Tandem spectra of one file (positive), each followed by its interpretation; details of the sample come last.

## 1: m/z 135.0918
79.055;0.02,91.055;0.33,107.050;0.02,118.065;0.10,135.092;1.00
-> Best ion formula, uncertain: C8H11N2+. The call may need more than this one scan. Retention time: 188 s.

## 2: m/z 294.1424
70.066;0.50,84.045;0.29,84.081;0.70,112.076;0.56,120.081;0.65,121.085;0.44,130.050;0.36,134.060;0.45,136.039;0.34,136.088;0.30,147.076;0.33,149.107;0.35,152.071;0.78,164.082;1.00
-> Best ion formula, uncertain: C12H21N3NaO4+. Another ion of the same compound would help confirm this. Retention time: 190 s.

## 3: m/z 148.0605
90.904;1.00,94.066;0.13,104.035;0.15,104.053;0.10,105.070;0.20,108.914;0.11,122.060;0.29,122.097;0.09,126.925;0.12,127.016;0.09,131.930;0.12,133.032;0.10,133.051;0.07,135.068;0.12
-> Ion C5H10NO4+, likely [M+H]+ of C5H9NO4; structure open. Some main peaks are unassigned, so the spectrum may be mixed. Retention time: 195 s.

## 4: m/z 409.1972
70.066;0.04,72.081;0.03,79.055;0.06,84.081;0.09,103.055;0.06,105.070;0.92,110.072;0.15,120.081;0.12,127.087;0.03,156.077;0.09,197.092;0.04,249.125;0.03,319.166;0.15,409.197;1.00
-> Fragments with one fitting formula: 156.077 C6H10N3O2+, 120.081 C8H10N+, 110.072 C5H8N3+, 105.070 C8H9+, 79.055 C6H7+. Often a marker: 110.072 (histidine immonium); isomers are possible. Retention time: 196 s.

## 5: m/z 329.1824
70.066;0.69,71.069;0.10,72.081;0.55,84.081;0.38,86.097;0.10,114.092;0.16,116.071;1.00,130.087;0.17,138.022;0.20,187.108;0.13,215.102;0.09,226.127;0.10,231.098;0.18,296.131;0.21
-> Best ion formula, uncertain: C14H25N4O5+. This scan alone may not settle the call. Retention time: 196 s.

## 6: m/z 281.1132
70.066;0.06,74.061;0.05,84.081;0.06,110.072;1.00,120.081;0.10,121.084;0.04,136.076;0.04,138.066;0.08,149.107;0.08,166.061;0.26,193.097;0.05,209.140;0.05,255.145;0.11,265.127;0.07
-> Best ion formula, uncertain: C13H17N2O5+. This scan alone may not settle the call. Retention time: 196 s.

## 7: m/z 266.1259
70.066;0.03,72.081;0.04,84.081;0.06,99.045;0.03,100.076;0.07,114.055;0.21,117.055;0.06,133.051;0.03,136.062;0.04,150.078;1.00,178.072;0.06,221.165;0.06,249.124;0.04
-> Fragments with one fitting formula: 150.078 C6H8N5+, 117.055 C5H9O3+, 114.055 C5H8NO2+, 100.076 C5H10NO+. Retention time: 198 s.

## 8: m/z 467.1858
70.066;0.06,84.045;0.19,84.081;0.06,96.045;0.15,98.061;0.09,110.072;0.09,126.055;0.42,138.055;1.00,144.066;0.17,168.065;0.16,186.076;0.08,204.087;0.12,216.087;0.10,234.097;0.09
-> Fragments with one fitting formula: 168.065 C8H10NO3+, 144.066 C6H10NO3+, 138.055 C7H8NO2+, 126.055 C6H8NO2+, 84.045 C4H6NO+. Often a marker: 84.045 (glutamate or glutamine fragment); isomers are possible. Retention time: 199 s.

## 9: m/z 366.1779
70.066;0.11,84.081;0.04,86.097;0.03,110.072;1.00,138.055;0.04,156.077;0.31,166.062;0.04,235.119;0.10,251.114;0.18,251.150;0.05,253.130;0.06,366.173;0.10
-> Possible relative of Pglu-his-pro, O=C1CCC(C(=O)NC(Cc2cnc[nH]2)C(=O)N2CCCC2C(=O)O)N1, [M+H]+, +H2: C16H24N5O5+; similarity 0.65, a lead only. Fragments with one fitting formula: 156.077 C6H10N3O2+, 110.072 C5H8N3+. Often a marker: 110.072 (histidine immonium); isomers are possible. Retention time: 200 s.

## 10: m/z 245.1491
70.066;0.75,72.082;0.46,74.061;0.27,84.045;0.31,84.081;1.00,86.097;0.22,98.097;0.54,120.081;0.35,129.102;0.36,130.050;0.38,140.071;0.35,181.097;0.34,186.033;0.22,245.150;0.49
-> Best ion formula, uncertain: C11H21N2O4+. Retention time: 201 s.

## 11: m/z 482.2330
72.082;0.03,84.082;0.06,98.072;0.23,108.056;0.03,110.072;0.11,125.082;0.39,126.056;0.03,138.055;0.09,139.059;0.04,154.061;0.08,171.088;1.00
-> Fragments with one fitting formula: 171.088 C6H11N4O2+, 138.055 C7H8NO2+, 125.082 C5H9N4+, 110.072 C5H8N3+, 98.072 C4H8N3+. Retention time: 205 s.

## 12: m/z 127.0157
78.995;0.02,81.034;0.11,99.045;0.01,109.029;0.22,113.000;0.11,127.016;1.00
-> The ion is C2H8O4P+. Retention time: 206 s.

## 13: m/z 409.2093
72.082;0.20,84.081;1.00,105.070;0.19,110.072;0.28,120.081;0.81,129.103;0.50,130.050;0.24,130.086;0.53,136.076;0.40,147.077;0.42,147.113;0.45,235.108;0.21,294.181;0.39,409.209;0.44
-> Fragments with one fitting formula: 147.113 C6H15N2O2+, 130.086 C6H12NO2+, 129.103 C6H13N2O+, 120.081 C8H10N+, 84.081 C5H10N+. Often a marker: 120.081 (phenylalanine immonium), 84.081 (lysine or pipecolate immonium); isomers are possible. Retention time: 208 s.

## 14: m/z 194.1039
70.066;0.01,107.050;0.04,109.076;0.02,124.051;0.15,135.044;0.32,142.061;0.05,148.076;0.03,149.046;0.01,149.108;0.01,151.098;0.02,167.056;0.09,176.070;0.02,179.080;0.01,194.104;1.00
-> Best ion formula, uncertain: C8H12N5O+. Retention time: 211 s.

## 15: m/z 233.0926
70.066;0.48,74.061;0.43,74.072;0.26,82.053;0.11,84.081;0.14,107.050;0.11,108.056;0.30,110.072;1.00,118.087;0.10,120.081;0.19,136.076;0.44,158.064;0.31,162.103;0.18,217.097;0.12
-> Fragments with one fitting formula: 136.076 C8H10NO+, 120.081 C8H10N+, 110.072 C5H8N3+, 108.056 C5H6N3+, 84.081 C5H10N+. Often a marker: 136.076 (tyrosine immonium), 120.081 (phenylalanine immonium), 110.072 (histidine immonium); isomers are possible. Retention time: 214 s.

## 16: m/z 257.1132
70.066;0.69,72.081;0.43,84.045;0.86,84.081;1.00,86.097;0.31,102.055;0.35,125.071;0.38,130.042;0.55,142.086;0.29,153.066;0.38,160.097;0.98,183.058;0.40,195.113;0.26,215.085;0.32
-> Ion C11H17N2O5+, likely [M+H]+ of C11H16N2O5; structure open. Retention time: 215 s.

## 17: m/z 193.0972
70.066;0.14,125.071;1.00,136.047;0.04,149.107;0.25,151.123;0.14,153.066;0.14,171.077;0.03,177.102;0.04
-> The ion is C10H13N2O2+. This scan alone may not settle the call. Retention time: 216 s.

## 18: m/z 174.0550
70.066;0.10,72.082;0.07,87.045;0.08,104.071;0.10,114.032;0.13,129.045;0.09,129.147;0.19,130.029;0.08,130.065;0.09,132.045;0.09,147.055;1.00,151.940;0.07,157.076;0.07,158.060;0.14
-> Fragment formulas: 132.045 C8H6NO+, 130.065 C9H8N+. Best ion formula, uncertain: C10H8NO2+. Some main peaks are unassigned, so the spectrum may be mixed. Retention time: 219 s.

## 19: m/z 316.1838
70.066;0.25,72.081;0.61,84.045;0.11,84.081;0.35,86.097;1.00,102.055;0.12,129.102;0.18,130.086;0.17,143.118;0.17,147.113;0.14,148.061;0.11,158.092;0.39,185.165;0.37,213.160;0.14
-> Fragments with one fitting formula: 143.118 C7H15N2O+, 130.086 C6H12NO2+, 129.102 C6H13N2O+, 86.097 C5H12N+, 84.081 C5H10N+. Often a marker: 86.097 (leucine or isoleucine immonium), 84.081 (lysine or pipecolate immonium); isomers are possible. Retention time: 221 s.

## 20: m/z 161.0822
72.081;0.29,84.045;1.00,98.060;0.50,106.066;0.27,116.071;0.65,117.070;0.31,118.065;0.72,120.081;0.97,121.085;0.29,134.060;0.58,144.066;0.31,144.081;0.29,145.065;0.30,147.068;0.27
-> Best ion formula, uncertain: C8H9N4+. The call may need more than this one scan. Some main peaks are unassigned, so the spectrum may be mixed. Retention time: 224 s.

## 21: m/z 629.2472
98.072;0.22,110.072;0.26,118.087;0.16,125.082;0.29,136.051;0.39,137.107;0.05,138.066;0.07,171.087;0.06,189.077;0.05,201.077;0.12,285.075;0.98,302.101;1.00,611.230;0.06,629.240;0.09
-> Fragments with one fitting formula: 138.066 C6H8N3O+, 125.082 C5H9N4+, 118.087 C5H12NO2+, 110.072 C5H8N3+, 98.072 C4H8N3+. Often a marker: 110.072 (histidine immonium); isomers are possible. Retention time: 225 s.

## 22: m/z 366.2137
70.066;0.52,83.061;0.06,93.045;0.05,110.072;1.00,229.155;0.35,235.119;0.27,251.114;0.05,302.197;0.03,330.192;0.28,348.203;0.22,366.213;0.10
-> Assigned ions: 229.155 C11H21N2O3+, 110.072 C5H8N3+, 70.066 C4H8N+. Ion C17H28N5O4+, likely [M+H]+ of C17H27N5O4; structure open. Retention time: 227 s.
Possible structures for C17H27N5O4 [M+H]+ (probability): 28% CC(C)CC(NC(=O)C1CCCN1C(=O)C(N)Cc1cnc[nH]1)C(=O)O | 17% CCC(C)C(NC(=O)C1CCCN1C(=O)C(N)Cc1cnc[nH]1)C(=O)O | 55% not listed

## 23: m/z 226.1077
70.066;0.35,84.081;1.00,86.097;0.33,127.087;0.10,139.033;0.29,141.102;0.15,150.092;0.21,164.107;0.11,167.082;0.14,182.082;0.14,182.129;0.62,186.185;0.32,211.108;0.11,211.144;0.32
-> Best ion formula, uncertain: C11H16NO4+. Another ion of the same compound would help confirm this. Retention time: 228 s.

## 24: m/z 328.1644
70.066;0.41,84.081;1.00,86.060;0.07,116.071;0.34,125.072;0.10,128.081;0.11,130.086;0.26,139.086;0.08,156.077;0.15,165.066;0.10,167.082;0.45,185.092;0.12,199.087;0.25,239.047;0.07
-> Fragments with one fitting formula: 167.082 C8H11N2O2+, 156.077 C6H10N3O2+, 130.086 C6H12NO2+, 116.071 C5H10NO2+, 84.081 C5H10N+. Often a marker: 84.081 (lysine or pipecolate immonium); isomers are possible. Retention time: 230 s.

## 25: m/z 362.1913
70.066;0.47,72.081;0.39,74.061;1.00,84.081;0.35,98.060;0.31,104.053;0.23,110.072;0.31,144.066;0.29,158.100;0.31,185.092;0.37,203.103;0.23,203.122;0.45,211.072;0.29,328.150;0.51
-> Ion C15H28N3O7+, likely [M+H]+ of C15H27N3O7; structure open. This scan alone may not settle the call. Retention time: 231 s.

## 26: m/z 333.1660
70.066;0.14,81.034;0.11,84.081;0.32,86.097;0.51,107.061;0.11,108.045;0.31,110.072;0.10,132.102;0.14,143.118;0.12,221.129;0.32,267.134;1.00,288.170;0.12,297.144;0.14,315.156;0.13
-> Ranked ion formulas (unconfirmed): C14H25N2O7+ (80% of fragment height). The first would be C14H24N2O7 as [M+H]+. Assuming C14H25N2O7+: peaks explained: 267.134 C13H19N2O4+, 221.129 C12H17N2O2+, 86.097 C5H12N+, 84.081 C5H10N+. Losses from the precursor: H2O to 315.156. Retention time: 231 s.

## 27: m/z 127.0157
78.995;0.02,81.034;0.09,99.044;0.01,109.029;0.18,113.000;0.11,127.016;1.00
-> The ion is C2H8O4P+. Retention time: 232 s.

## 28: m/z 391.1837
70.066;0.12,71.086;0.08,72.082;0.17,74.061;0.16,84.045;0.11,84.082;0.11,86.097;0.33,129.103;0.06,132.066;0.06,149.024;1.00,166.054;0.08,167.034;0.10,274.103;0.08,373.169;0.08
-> Fragments with one fitting formula: 132.066 C5H10NO3+, 129.103 C6H13N2O+, 84.045 C4H6NO+, 74.061 C3H8NO+. Retention time: 232 s.

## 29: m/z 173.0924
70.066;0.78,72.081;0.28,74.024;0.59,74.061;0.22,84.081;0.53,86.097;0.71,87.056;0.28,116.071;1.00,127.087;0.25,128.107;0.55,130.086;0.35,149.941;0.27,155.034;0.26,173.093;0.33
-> Ion C7H13N2O3+, likely [M+H]+ of C7H12N2O3; structure open. Likely class: Carboxylic acids and derivatives. Retention time: 233 s.
Possible structures for C7H12N2O3 [M+H]+ (probability): 44% Glycyl-L-proline, NCC(=O)N1CCCC1C(=O)O | 56% not listed

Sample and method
Species: Streptomyces cattleya
Acquired on: Q Exactive
Study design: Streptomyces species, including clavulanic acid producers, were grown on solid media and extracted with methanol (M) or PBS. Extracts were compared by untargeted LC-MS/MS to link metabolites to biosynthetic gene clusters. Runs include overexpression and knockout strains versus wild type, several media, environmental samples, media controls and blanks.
Extract: methanol
Genotype: wild type
Medium: R5A
Dataset: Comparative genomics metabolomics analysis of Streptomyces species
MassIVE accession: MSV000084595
